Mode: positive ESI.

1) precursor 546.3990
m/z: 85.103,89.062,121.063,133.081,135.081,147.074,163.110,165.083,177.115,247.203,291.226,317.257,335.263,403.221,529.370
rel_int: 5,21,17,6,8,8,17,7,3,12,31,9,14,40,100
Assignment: Ion formula C29H56NO8+; adduct and structure open. This scan alone may not settle the call. It comes off at 31.9 min.

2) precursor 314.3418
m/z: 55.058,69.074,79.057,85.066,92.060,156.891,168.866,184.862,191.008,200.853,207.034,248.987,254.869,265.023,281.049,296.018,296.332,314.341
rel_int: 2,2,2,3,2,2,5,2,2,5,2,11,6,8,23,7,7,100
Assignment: Neutral losses: H2O to 296.332. Low-mass fragments fit 85.066 C5H9O+. It comes off at 32.0 min.

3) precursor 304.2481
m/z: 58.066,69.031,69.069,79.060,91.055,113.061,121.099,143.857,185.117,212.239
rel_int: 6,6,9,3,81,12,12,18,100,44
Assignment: Ion formula C16H34NO4+; adduct and structure open. Class: Carboxylic acids and derivatives. This scan alone may not settle the call. Confidence 0.92. It comes off at 32.0 min.
Fragment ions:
- m/z 69.069 C5H9+
- m/z 91.055 C7H7+
- m/z 113.061 C6H9O2+
- m/z 212.239 C14H30N+

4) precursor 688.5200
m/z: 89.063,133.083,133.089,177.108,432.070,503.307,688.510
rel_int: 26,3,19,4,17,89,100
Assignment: Ion formula probably C34H74NO12+. Class: Organooxygen compounds. Confidence 0.80. It comes off at 32.1 min.
Fragment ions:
- m/z 503.307 C22H47O12+

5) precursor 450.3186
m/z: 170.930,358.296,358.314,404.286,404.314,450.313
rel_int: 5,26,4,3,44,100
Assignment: Neutral losses: CH2O2 to 404.314. Candidate ion formulas, none certain: C26H44NO5+, score 0.22. It comes off at 32.1 min.

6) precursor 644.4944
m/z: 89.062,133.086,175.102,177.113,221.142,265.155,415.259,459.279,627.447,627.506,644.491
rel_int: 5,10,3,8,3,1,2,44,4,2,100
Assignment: [M+NH4]+ of C32H66O11; a weak lead is CCCCCCCCCCCCOCCOCCOCCOCCOCCOCCOCCOCCOCCOCCO or something close to it. Class: Organooxygen compounds. Confidence 0.50. It comes off at 32.2 min.
Candidates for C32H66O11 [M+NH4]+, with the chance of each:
- CCCCCCCCCCCCOCCOCCOCCOCCOCCOCCOCCOCCOCCOCCO (0.35)
- CCCCCCCCCCC(C)OCCOCCOCCOCCOCCOCCOCCOCCOCCOCCO (in silico) (0.03)
- none of these (0.62)
Fragment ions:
- m/z 133.086 C6H13O3+
- m/z 177.113 C8H17O4+
- m/z 459.279 C20H43O11+
- m/z 644.491 C32H70NO11+ precursor

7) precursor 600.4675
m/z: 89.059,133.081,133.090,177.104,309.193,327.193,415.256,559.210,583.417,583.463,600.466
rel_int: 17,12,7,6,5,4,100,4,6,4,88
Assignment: [M+NH4]+ of C30H62O10; a weak lead is Polidocanol, CCCCCCCCCCCCOCCOCCOCCOCCOCCOCCOCCOCCOCCO or something close to it. Class: Organooxygen compounds. Confidence 0.66. It comes off at 32.2 min.
Candidates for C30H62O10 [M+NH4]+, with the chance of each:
- Polidocanol, CCCCCCCCCCCCOCCOCCOCCOCCOCCOCCOCCOCCOCCO (0.66)
- CCCCCCCCCCC(C)OCCOCCOCCOCCOCCOCCOCCOCCOCCO (in silico) (0.03)
- none of these (0.31)
Fragment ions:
- m/z 89.059 C4H9O2+
- m/z 309.193 C14H29O7+
- m/z 415.256 C18H39O10+
- m/z 600.466 C30H66NO10+ precursor

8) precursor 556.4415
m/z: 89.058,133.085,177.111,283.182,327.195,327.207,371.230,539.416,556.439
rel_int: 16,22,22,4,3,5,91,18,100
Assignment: Ion formula probably C28H62NO9+. This spectrum alone may not be enough to confirm it. Confidence 0.75. It comes off at 32.2 min.
Candidates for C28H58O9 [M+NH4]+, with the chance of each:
- Octaethylene glycol monododecyl ether, CCCCCCCCCCCCOCCOCCOCCOCCOCCOCCOCCOCCO (0.52)
- none of these (0.48)
Fragment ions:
- m/z 371.230 C16H35O9+
- m/z 539.416 C28H59O9+
- m/z 556.439 C28H62NO9+ precursor

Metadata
Source given for the study: vinegar
Mass spectrometer: Agilent 5977B,  TripleTOF5600
Material: commercial vinegar
Dataset: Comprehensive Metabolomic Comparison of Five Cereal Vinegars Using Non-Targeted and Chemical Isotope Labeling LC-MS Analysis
Tags: GC-MS, LC-MS
